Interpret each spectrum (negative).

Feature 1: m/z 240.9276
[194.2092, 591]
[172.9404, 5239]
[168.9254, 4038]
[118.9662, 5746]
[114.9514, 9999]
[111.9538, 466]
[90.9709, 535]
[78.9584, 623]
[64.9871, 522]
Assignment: Likely inorganic or metal-containing ion. (p = 0.80). tR 326 s. Energy setting: 40.

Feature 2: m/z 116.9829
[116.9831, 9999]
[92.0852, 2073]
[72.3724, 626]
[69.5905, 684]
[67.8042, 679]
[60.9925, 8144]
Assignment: Ion C3HO5-, likely [M-H]- of C3H2O5; structure open. Likely class: Carboxylic acids and derivatives. (p = 0.99). tR 327 s. Energy setting: 40.
Chance of each structure for C3H2O5 [M-H]-: carboxy 2-oxoacetate, O=CC(=O)OC(=O)O: 15%; O=C1OC(=O)C(O)O1 (in silico): 14%; 3,3-dihydroxyoxetane-2,4-dione, O=C1OC(=O)C1(O)O: 4%; not listed: 67%
Peak assignments: m/z 60.9925 CHO3- (loss of C2O2); m/z 116.9831 C3HO5- (precursor)

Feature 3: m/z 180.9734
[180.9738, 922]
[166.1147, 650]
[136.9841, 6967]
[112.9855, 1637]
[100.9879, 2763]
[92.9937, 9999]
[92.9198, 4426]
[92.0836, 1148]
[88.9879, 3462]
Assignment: Likely inorganic or metal-containing ion. (p = 0.80). tR 329 s. Energy setting: 40.

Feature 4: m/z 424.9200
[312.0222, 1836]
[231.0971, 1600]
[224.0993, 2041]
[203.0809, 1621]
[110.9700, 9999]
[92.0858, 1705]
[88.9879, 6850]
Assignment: Likely inorganic or metal-containing ion. (p = 0.80). tR 330 s. Energy setting: 40.

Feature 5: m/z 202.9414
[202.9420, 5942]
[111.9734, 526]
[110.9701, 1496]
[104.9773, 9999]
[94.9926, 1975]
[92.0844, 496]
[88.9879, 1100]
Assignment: Likely inorganic or metal-containing ion. (p = 0.80). tR 330 s. Energy setting: 40.

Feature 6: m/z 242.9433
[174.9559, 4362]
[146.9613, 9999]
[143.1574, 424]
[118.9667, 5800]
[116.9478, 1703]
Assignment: Likely inorganic or metal-containing ion. (p = 0.80). tR 330 s. Energy setting: 40.

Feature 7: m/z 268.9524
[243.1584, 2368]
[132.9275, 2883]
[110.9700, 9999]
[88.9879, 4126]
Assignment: Likely inorganic or metal-containing ion. (p = 0.65). tR 330 s. Energy setting: 40.

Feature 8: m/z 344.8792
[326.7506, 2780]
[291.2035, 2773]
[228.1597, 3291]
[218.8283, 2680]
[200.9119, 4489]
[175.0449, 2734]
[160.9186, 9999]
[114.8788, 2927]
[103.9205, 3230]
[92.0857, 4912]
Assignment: Likely inorganic or metal-containing ion. (p = 0.65). tR 332 s. Energy setting: 40.

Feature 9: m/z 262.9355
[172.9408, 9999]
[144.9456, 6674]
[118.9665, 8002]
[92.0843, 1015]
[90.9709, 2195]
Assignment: Likely inorganic or metal-containing ion. (p = 0.80). tR 332 s. Energy setting: 40.

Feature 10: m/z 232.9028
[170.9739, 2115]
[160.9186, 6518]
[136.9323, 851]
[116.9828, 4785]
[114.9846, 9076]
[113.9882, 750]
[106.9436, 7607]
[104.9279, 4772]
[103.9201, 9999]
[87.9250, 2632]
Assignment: Likely inorganic or metal-containing ion. (p = 0.80). tR 333 s. Energy setting: 40.

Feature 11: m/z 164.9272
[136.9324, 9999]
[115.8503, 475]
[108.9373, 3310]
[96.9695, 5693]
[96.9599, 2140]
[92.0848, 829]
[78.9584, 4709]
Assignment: Likely inorganic or metal-containing ion. (p = 0.80). tR 334 s. Energy setting: 40.

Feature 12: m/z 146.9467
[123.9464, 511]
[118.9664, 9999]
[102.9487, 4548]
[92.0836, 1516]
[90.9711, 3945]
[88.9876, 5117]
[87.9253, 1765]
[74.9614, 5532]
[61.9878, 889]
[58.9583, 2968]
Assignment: Likely inorganic or metal-containing ion. (p = 0.80) The spectrum may be mixed. tR 334 s. Energy setting: 40.

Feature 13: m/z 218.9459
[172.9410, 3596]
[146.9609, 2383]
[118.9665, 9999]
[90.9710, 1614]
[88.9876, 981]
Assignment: Likely inorganic or metal-containing ion. (p = 0.80). tR 335 s. Energy setting: 40.

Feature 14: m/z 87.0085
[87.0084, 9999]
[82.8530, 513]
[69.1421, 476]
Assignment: Tentative composition C3H3O3-. This ion alone may not settle the call. tR 336 s. Energy setting: 40.

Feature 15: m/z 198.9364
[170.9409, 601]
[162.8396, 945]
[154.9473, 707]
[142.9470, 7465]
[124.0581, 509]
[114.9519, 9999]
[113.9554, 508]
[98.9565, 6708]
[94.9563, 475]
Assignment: Likely inorganic or metal-containing ion. (p = 0.80). tR 336 s. Energy setting: 40.

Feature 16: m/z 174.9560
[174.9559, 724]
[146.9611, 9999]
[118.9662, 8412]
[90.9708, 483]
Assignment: Likely calcium adduct ion: CaC3H3O6-. (p = 0.89). tR 337 s. Energy setting: 40.

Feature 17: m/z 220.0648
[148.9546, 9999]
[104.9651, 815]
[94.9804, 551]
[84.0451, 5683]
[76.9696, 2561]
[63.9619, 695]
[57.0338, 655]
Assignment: Ion C8H14NO4S-, likely [M-H]- of C8H15NO4S; structure open. Much of the strong signal is not assigned to this ion. tR 337 s. Energy setting: 40.

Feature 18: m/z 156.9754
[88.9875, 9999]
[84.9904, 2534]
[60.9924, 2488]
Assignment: Likely magnesium adduct ion: MgC5H2O3Na-. (p = 0.51). tR 338 s. Energy setting: 40.

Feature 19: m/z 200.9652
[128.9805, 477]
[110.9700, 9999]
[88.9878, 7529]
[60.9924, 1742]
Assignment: Likely inorganic or metal-containing ion. (p = 0.80). tR 339 s. Energy setting: 40.

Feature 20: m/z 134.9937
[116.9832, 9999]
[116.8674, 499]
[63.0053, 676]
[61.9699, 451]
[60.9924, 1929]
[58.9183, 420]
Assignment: Tentative composition C3H3O6-. (p = 0.51). tR 339 s. Energy setting: 40.
Peak assignments: m/z 60.9924 CHO3- (loss of C2H2O3); m/z 116.9832 C3HO5- (loss of H2O)

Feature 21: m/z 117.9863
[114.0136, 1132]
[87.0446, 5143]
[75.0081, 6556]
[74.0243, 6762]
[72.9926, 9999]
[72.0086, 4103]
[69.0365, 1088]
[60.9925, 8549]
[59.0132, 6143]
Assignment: The ion is C3HO5-. What was isolated is the M+1 isotope of that ion. tR 340 s. Energy setting: 40.

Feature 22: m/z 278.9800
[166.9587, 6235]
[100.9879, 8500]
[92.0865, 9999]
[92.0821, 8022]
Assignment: Likely inorganic or metal-containing ion. A better scan would help confirm this. (p = 0.78). tR 341 s. Energy setting: 40.

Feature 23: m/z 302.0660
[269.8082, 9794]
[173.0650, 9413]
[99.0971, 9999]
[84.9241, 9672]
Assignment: The ion is C10H13ClN5O4-. This ion alone may not settle the call. Much of the strong signal is not assigned to this ion. tR 341 s. Energy setting: 40.

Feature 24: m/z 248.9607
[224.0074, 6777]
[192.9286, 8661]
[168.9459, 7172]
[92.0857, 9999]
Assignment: Likely inorganic or metal-containing ion. A better scan would help confirm this. (p = 0.78). tR 343 s. Energy setting: 40.

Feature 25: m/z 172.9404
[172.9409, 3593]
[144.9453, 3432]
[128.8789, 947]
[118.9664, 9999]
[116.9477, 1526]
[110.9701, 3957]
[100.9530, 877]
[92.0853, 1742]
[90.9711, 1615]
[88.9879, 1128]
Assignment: Likely inorganic or metal-containing ion. (p = 0.80). tR 343 s. Energy setting: 40.

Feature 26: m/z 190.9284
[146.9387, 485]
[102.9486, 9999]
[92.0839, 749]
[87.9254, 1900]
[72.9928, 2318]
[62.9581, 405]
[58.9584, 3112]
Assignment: Likely inorganic or metal-containing ion. (p = 0.80). tR 345 s. Energy setting: 40.

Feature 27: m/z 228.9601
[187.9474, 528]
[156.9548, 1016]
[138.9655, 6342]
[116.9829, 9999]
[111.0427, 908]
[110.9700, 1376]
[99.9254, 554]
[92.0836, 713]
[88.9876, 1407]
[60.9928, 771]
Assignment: Likely inorganic or metal-containing ion. (p = 0.80). tR 345 s. Energy setting: 40.

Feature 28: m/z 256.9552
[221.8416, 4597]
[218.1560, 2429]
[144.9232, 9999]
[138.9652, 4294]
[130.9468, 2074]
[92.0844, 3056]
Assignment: Likely inorganic or metal-containing ion. (p = 0.80). tR 346 s. Energy setting: 40.

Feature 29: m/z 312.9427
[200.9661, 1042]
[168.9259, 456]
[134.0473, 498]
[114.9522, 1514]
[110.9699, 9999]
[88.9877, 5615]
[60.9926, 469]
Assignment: Likely inorganic or metal-containing ion. (p = 0.80). tR 347 s. Energy setting: 40.

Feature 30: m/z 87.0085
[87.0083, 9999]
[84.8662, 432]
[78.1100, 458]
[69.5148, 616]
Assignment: Tentative composition C3H3O3-. This ion alone may not settle the call. tR 347 s. Energy setting: 40.

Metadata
Source: Canis lupus familiaris
Instrument: Thermo Q Exactive Orbitrap
Run details: material: serum; chromatography: Reversed phase; ACE Excel 2 C18-PFP (100 x 2.1mm, 2um)
Data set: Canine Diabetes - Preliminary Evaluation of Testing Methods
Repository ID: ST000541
